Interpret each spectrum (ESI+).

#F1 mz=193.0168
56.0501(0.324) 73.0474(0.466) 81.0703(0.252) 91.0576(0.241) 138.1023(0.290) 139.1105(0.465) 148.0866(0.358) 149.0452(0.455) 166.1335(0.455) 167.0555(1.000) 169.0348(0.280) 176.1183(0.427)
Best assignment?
Reads as siloxane background ion. This scan alone may not settle the call. Estimated probability 0.93. RT 16.3 min.

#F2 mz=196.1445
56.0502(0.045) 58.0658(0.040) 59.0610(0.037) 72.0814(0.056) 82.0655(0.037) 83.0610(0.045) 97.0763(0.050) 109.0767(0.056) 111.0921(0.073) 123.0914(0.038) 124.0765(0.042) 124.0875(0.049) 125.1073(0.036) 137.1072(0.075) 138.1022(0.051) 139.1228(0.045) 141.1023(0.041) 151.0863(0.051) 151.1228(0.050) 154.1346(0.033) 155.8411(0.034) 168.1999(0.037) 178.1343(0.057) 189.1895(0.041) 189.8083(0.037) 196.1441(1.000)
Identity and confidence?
Ion formula probably C10H18N3O+. Estimated probability 0.67. RT 16.3 min.
Peaks:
m/z 56.0502 C3H6N+
m/z 58.0658 C3H8N+
m/z 59.0610 C2H7N2+
m/z 72.0814 C4H10N+
m/z 82.0655 C5H8N+
m/z 83.0610 C4H7N2+
m/z 97.0763 C5H9N2+ (loss of C5H9NO)
m/z 109.0767 C6H9N2+ (loss of C4H9NO)
m/z 111.0921 C6H11N2+ (loss of C4H7NO)
m/z 123.0914 C7H11N2+ (loss of C3H7NO)
m/z 124.0765 C7H10NO+ (loss of C3H8N2)
m/z 124.0875 C6H10N3+ (loss of C4H8O)
m/z 125.1073 C7H13N2+ (loss of C3H5NO)
m/z 137.1072 C8H13N2+ (loss of C2H5NO)
m/z 138.1022 C7H12N3+ (loss of C3H6O)
m/z 139.1228 C8H15N2+ (loss of C2H3NO)
m/z 141.1023 C7H13N2O+ (loss of C3H5N)
m/z 151.0863 C8H11N2O+ (loss of C2H7N)
m/z 151.1228 C9H15N2+ (loss of CH3NO)
m/z 154.1346 C8H16N3+ (loss of C2H2O)
m/z 178.1343 C10H16N3+ (loss of H2O)
m/z 196.1441 C10H18N3O+ precursor

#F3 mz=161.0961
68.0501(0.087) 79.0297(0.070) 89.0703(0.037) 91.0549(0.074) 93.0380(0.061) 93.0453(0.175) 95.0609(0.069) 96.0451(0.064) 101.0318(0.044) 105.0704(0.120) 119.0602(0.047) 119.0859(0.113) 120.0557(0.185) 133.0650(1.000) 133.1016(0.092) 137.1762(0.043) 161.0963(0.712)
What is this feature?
Ion formula probably C11H13O+. The call may need more than this one scan. Estimated probability 0.84. RT 16.3 min.
Ranked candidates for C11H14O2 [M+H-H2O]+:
3-(4-ethylphenyl)propanoic Acid, CCc1ccc(CCC(=O)O)cc1 0.09
Ethyl 3-phenylpropionate, CCOC(=O)CCc1ccccc1 0.04
something else 0.87
Peaks:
m/z 91.0549 C7H7+ (loss of C4H6O)
m/z 105.0704 C8H9+ (loss of C3H4O)
m/z 119.0859 C9H11+ (loss of C2H2O)
m/z 133.0650 C9H9O+ (loss of C2H4)
m/z 133.1016 C10H13+ (loss of CO)
m/z 161.0963 C11H13O+ precursor

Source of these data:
Source: Chlorogloeopsis fritschii PCC 6912
Acquired on: Q Exactive HF
Preparation in this study: Shaking flask cultures centrifuged; supernatant extracted by SPE, cell pellet extracted with 80% methanol; Q Exactive HF non-targeted LC-MS/MS.
Setting: shaking flask culture
Material: culture supernatant
Extract: solid phase extraction
Dataset: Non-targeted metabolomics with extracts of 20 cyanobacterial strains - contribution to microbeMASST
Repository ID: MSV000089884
